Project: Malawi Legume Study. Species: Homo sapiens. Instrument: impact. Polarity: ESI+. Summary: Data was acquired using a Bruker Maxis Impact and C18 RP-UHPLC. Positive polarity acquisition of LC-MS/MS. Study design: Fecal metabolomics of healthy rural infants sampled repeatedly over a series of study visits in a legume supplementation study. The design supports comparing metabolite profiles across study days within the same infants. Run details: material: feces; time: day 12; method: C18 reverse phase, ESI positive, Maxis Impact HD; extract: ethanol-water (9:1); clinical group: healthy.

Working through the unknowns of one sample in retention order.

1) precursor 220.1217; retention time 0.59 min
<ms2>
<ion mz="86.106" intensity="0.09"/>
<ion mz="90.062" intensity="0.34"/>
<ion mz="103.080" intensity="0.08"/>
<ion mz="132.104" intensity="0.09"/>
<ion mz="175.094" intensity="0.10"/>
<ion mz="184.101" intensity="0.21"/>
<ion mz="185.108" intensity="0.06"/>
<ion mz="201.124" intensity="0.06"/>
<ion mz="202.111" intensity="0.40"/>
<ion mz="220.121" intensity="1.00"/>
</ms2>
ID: Losses from the precursor: H2O to 202.111, 2 H2O to 184.101. No confident formula. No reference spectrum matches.

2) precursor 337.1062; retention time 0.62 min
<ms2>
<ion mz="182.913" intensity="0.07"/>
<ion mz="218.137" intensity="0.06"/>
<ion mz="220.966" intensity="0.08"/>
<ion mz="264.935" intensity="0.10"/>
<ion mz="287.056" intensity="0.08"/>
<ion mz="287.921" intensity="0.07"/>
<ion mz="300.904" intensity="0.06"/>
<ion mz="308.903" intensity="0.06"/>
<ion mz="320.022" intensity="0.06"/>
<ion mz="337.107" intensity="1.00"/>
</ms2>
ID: Best ion formula, uncertain: C18H18NaO5+. This ion alone may not settle the call.

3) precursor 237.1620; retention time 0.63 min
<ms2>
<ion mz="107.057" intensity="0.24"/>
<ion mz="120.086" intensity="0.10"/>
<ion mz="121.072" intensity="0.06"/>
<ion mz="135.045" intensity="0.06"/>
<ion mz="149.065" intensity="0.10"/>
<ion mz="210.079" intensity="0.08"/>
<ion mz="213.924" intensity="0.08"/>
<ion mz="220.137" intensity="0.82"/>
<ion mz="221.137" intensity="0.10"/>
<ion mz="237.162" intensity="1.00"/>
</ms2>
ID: Formula candidates: C10H25N2O2S+ 0.13. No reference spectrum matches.

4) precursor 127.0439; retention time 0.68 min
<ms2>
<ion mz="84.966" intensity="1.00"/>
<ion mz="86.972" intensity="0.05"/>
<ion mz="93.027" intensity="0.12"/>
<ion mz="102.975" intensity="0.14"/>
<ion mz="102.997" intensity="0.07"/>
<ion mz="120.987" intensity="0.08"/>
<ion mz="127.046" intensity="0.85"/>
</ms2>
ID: Reads as inorganic or metal-containing ion. (p = 0.80)

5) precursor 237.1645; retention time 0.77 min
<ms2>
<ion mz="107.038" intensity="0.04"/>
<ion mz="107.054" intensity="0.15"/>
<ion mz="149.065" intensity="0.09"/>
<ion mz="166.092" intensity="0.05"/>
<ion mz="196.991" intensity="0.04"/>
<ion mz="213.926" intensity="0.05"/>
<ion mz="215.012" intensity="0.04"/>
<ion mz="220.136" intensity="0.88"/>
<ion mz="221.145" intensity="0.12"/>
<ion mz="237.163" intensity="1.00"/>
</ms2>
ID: Formula candidates: C10H25N2O2S+ 0.19. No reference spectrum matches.

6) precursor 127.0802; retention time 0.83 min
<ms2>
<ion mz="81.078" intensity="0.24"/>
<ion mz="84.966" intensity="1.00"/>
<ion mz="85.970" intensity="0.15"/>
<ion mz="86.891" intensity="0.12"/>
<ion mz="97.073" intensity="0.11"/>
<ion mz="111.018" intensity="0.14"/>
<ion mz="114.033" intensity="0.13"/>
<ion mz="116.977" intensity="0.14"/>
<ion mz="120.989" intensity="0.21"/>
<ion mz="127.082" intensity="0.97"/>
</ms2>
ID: No confident formula. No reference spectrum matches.

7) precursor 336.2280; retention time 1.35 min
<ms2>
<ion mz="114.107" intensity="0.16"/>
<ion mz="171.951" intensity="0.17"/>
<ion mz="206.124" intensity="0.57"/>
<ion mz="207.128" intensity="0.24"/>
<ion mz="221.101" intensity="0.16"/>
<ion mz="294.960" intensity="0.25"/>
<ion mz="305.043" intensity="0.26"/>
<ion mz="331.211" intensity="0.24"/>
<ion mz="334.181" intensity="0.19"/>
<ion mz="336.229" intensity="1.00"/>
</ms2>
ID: Ion formula C18H30N3O3+; adduct and structure open. A better scan would help confirm this. Much of the strong signal is not assigned to this ion.

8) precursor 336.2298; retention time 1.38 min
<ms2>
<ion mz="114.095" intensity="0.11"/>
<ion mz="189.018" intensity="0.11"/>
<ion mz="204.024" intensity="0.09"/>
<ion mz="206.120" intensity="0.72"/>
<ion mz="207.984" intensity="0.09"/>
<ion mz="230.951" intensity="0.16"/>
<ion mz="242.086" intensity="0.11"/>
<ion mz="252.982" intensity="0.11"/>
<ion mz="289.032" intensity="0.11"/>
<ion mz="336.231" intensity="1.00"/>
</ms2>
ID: Best ion formula, uncertain: C18H30N3O3+. A better scan would help confirm this. Much of the strong signal is not assigned to this ion.

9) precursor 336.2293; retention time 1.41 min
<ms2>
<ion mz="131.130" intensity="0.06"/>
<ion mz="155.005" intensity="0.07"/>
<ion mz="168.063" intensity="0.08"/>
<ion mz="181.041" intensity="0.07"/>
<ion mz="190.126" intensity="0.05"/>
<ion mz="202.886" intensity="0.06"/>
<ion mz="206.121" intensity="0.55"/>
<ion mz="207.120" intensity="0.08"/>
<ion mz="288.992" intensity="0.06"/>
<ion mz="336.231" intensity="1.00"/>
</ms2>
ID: Ion formula C18H30N3O3+; adduct and structure open. A better scan would help confirm this.

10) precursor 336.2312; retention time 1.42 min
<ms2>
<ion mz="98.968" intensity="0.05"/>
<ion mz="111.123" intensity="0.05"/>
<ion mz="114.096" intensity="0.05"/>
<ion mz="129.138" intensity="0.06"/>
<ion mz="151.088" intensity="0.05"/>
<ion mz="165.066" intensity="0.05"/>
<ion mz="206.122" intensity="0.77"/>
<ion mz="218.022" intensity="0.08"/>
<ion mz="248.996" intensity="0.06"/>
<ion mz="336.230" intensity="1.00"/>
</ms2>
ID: Best ion formula, uncertain: C18H30N3O3+. A better scan would help confirm this.

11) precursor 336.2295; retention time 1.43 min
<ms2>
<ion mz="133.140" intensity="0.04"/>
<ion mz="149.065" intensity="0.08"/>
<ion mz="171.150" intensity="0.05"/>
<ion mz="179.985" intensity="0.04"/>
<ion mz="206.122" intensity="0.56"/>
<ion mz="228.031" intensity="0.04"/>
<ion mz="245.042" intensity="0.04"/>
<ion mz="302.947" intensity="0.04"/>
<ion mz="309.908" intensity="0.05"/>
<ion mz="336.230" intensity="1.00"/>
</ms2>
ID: Ion formula C18H30N3O3+; adduct and structure open. A better scan would help confirm this.

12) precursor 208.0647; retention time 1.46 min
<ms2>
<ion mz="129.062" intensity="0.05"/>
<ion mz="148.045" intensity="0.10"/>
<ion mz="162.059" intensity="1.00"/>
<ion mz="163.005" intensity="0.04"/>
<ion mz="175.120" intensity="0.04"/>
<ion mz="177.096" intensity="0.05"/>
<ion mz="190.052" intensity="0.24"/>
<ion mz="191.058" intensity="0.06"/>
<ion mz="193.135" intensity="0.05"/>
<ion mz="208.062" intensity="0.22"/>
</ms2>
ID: Losses from the precursor: CH2O2 to 162.059. Likely formula C7H13NO4S ([M+H]+, ion C7H14NO4S+). A better scan would help confirm this. (p = 0.74)

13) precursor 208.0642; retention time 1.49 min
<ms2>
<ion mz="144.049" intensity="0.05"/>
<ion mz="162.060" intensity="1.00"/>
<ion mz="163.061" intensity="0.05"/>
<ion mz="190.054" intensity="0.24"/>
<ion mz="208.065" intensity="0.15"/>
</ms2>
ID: Losses from the precursor: H2O to 190.054, CH2O2 to 162.060. Likely formula C7H13NO4S ([M+H]+, ion C7H14NO4S+). A better scan would help confirm this. (p = 0.77)

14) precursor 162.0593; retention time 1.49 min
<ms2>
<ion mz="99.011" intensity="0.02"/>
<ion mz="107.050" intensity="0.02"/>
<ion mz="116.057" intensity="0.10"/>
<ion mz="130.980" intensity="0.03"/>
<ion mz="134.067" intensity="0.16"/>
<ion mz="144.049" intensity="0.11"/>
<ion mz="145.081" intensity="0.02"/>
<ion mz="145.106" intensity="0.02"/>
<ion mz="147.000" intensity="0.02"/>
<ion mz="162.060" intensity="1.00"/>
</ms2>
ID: Losses from the precursor: H2O to 144.049. Best ion formula, uncertain: C6H12NO2S+.

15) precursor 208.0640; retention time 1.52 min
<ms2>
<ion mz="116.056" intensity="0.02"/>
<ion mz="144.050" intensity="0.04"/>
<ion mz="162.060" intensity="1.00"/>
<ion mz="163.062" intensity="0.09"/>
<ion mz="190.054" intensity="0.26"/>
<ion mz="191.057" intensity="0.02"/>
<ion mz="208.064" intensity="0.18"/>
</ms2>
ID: Losses from the precursor: H2O to 190.054, CH2O2 to 162.060. Likely formula C7H13NO4S ([M+H]+, ion C7H14NO4S+). Likely class: Carboxylic acids and derivatives. A better scan would help confirm this. (p = 0.81)

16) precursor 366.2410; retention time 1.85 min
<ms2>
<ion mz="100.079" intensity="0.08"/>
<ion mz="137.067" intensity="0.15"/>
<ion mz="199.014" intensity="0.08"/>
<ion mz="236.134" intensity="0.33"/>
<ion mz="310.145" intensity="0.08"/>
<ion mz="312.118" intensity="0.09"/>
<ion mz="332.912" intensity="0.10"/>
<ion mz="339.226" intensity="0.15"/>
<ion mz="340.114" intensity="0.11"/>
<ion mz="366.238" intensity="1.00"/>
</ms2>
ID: Best ion formula, uncertain: C19H32N3O4+. A better scan would help confirm this.

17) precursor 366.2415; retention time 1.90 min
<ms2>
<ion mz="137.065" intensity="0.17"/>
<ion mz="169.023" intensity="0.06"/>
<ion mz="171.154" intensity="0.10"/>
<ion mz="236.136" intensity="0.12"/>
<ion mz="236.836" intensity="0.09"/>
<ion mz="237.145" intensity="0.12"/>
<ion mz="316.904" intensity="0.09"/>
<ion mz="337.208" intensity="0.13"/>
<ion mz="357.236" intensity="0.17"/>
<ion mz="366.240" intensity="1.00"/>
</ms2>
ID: Best ion formula, uncertain: C19H32N3O4+. A better scan would help confirm this.

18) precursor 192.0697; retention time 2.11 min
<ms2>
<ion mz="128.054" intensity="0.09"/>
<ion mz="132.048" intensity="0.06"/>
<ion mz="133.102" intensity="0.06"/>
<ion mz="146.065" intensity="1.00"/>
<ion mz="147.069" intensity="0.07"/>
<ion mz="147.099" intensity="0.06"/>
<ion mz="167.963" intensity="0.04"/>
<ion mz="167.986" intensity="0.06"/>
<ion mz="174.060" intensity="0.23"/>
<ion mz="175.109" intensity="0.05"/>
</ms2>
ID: Losses from the precursor: H2O to 174.060, CH2O2 to 146.065. Ion formula C7H14NO3S+; adduct and structure open. A better scan would help confirm this.

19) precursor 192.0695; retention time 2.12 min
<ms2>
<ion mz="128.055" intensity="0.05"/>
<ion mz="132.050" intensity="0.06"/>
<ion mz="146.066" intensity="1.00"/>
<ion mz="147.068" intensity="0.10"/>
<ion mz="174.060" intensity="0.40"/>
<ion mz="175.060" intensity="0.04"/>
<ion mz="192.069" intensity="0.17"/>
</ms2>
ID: Losses from the precursor: H2O to 174.060. Best ion formula, uncertain: C7H14NO3S+. A better scan would help confirm this.

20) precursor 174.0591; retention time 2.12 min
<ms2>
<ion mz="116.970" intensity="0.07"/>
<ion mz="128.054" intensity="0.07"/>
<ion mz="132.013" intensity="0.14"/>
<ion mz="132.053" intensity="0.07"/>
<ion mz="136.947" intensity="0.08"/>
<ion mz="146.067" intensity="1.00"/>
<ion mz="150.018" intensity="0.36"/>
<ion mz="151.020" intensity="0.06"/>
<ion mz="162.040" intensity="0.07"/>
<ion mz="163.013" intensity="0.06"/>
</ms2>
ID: Losses from the precursor: C3H6 to 132.013. Best ion formula, uncertain: C7H12NO2S+. A better scan would help confirm this.

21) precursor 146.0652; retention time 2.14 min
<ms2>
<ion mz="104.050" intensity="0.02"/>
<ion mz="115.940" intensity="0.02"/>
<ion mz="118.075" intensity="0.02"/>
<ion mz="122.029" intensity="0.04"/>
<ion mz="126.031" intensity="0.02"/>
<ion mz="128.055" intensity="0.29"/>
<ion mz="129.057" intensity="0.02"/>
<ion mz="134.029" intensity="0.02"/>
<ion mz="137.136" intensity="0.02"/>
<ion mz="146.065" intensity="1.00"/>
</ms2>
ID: Losses from the precursor: H2O to 128.055. No confident formula. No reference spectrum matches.

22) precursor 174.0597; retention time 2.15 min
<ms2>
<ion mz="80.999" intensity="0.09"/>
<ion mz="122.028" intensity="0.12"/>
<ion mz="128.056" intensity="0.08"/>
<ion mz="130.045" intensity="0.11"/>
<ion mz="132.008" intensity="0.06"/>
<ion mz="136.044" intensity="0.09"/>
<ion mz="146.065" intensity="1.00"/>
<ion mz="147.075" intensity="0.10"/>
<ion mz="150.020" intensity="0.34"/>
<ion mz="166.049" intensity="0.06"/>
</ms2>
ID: Losses from the precursor: CO to 146.065. Best ion formula, uncertain: C7H12NO2S+. A better scan would help confirm this.

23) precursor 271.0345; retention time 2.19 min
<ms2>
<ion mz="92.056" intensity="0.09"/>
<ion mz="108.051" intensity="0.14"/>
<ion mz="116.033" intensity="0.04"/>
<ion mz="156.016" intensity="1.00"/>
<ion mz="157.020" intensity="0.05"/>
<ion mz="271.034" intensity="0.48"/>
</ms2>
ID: Best structure, with high confidence: sulfamethizole, Cc1nnc(NS(=O)(=O)c2ccc(N)cc2)s1 (C9H10N4O2S2, [M+H]+).

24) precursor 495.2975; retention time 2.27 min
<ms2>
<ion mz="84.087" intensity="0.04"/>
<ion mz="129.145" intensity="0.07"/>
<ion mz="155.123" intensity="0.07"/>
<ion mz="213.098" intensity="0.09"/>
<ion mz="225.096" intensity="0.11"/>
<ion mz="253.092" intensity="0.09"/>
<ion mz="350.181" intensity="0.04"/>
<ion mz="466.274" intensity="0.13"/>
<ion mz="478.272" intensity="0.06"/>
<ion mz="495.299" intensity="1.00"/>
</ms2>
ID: Losses from the precursor: NH3 to 478.272. Ion formula C28H39N4O4+; adduct and structure open. A better scan would help confirm this.

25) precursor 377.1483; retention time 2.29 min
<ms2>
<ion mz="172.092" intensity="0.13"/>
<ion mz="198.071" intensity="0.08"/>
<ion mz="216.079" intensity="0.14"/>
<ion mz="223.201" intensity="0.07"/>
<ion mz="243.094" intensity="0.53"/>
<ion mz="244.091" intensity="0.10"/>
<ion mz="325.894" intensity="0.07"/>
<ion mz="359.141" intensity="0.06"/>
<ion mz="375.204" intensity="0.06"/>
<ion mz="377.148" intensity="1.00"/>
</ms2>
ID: Best ion formula, uncertain: C17H21N4O6+.

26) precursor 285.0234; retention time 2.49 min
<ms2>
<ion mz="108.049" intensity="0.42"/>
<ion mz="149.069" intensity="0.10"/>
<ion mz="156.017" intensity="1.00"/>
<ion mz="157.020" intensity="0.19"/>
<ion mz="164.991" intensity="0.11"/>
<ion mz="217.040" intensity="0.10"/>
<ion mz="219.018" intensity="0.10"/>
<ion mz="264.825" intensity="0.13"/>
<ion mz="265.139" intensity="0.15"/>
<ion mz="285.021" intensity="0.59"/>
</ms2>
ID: Ion formula C10H10ClN4O2S+; adduct and structure open. A better scan would help confirm this. Much of the strong signal is not assigned to this ion.

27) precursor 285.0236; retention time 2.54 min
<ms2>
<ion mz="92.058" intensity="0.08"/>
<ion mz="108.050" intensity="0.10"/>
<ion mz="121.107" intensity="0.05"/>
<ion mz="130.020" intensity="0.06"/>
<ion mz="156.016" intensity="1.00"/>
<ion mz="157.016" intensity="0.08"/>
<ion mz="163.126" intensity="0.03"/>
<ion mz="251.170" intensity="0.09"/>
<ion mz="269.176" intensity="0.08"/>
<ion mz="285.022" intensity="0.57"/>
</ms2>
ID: Ion formula C10H10ClN4O2S+; adduct and structure open. A better scan would help confirm this. Much of the strong signal is not assigned to this ion.

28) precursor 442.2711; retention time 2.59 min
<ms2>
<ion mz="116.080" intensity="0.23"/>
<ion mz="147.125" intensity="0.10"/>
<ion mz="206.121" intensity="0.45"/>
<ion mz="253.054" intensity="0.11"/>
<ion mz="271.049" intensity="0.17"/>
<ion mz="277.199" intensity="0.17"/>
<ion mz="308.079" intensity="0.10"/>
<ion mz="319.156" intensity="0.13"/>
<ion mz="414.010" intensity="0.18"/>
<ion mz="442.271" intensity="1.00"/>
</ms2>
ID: Best ion formula, uncertain: C25H36N3O4+. A better scan would help confirm this.

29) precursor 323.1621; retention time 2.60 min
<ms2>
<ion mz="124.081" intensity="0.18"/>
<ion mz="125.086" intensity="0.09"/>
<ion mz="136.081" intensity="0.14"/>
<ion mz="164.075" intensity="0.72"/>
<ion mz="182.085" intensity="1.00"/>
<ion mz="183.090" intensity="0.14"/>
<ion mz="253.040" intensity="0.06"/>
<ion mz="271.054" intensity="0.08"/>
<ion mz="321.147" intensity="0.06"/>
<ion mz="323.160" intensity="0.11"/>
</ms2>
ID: Best ion formula, uncertain: C16H23N2O5+. A better scan would help confirm this. Much of the strong signal is not assigned to this ion.

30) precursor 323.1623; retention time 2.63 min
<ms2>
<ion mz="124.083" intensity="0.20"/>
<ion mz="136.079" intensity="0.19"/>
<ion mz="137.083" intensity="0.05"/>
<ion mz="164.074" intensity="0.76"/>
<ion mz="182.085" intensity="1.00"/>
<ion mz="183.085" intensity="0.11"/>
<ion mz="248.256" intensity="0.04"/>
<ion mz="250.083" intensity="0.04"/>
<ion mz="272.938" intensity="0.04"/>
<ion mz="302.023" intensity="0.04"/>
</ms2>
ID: Best ion formula, uncertain: C16H23N2O5+. A better scan would help confirm this. Much of the strong signal is not assigned to this ion.

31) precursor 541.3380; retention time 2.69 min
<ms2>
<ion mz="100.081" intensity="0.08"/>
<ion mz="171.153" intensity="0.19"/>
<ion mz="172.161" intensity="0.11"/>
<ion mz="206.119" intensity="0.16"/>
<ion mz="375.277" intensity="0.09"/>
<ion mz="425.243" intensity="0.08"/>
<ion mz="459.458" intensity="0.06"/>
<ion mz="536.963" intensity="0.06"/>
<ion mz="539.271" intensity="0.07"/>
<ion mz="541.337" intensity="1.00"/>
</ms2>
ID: Best ion formula, uncertain: C30H45N4O5+. A better scan would help confirm this.

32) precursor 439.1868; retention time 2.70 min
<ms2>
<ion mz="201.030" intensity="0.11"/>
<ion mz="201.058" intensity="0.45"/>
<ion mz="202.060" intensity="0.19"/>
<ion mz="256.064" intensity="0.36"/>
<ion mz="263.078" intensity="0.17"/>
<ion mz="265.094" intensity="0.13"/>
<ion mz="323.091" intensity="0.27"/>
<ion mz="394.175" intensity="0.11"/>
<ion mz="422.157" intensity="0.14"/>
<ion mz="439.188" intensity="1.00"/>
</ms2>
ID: Ion formula C24H27N2O6+; adduct and structure open. A better scan would help confirm this. (p = 0.93)

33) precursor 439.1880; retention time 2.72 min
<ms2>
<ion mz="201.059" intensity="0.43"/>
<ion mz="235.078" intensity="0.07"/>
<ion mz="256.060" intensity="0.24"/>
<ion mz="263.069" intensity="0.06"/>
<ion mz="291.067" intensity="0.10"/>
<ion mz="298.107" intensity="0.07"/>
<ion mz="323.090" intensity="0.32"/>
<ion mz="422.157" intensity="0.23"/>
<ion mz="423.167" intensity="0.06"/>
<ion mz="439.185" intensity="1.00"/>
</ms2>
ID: Ion formula C24H27N2O6+; adduct and structure open. A better scan would help confirm this. (p = 0.93)

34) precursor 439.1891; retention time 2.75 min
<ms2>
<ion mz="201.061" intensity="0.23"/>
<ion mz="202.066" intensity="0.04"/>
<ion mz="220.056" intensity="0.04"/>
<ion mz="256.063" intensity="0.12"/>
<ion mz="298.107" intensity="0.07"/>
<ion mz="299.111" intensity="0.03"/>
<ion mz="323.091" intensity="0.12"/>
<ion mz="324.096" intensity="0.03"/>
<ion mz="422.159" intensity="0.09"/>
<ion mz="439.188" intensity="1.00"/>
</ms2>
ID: Ion formula C24H27N2O6+; adduct and structure open.
